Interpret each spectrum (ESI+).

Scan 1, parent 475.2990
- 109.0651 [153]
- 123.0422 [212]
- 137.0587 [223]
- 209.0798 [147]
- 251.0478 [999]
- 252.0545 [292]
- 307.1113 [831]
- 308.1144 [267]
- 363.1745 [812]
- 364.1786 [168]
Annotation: Ion C28H44O4P+, likely [M+H]+ of C28H43O4P; structure open. A better scan would help confirm this. Eluted at 502 s.
Ranked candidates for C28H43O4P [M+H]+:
  bis(2,4-ditert-butylphenyl) hydrogen phosphate, CC(C)(C)c1ccc(OP(=O)(O)Oc2ccc(C(C)(C)C)cc2C(C)(C)C)c(C(C)(C)C)c1: 32%
  bis(2,6-ditert-butylphenyl) hydrogen phosphate, CC(C)(C)c1cccc(C(C)(C)C)c1OP(=O)(O)Oc1c(C(C)(C)C)cccc1C(C)(C)C: 5%
  bis(4-tert-butylphenyl) 2-ethylhexyl phosphate, CCCCC(CC)COP(=O)(Oc1ccc(C(C)(C)C)cc1)Oc1ccc(C(C)(C)C)cc1: 3%
  none of these: 60%
Fragment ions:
  109.0651 C7H9O+
  251.0478 C12H12O4P+
  252.0545 C12H13O4P+•
  307.1113 C16H20O4P+
  363.1745 C20H28O4P+

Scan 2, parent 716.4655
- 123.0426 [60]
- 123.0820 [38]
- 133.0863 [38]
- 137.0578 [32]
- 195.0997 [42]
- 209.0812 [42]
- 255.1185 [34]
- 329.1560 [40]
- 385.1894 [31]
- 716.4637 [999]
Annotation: By mass alone: 133.0863 C6H13O3+. Often a marker: 133.0863 (polyethylene glycol unit); isomers are possible. No confident formula. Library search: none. Eluted at 526 s.

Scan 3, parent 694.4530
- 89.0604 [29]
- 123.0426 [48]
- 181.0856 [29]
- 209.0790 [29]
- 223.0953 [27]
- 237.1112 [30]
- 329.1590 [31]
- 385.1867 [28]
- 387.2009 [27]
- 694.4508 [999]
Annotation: By mass alone: 89.0604 C4H9O2+. Often a marker: 89.0604 (polyethylene glycol unit); isomers are possible. No confident formula. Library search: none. Eluted at 527 s.

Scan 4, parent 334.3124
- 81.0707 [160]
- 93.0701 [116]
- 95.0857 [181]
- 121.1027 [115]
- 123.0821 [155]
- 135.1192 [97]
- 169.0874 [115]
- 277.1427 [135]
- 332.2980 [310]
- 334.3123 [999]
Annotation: Ion formula probably C22H40NO+. A better scan would help confirm this. Eluted at 541 s.

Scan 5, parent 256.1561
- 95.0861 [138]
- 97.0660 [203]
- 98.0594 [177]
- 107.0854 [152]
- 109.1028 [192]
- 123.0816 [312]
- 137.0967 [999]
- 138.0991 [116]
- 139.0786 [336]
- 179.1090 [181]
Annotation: Ion formula probably C13H22NO4+. A better scan would help confirm this. Eluted at 551 s.
Fragment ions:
  95.0861 C7H11+
  97.0660 C6H9O+
  98.0594 C5H8NO+
  107.0854 C8H11+
  137.0967 C9H13O+

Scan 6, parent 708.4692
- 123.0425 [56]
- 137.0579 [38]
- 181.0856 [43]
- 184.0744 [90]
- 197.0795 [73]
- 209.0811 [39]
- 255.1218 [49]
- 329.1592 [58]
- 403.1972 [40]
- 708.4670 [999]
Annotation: No confident formula. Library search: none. Eluted at 564 s.

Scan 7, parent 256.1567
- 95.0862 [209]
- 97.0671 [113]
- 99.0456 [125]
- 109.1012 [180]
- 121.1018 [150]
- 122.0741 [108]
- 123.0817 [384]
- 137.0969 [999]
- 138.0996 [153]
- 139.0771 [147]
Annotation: By mass alone: 137.0969 C9H13O+, 121.1018 C9H13+, 109.1012 C8H13+, 95.0862 C7H11+. No confident formula. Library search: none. Eluted at 565 s.

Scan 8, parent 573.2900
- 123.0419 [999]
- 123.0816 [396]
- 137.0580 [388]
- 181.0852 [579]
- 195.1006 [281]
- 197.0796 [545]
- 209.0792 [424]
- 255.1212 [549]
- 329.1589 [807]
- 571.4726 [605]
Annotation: No confident formula. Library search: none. Eluted at 583 s.

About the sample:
Species named by the depositors: Homo sapiens
Instrument: maXis
Method: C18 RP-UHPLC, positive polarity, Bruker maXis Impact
Extract: ethanol
Study: CIAO C18-LC-MS/MS Positive Polarity
Keywords: fecal, plasma, food
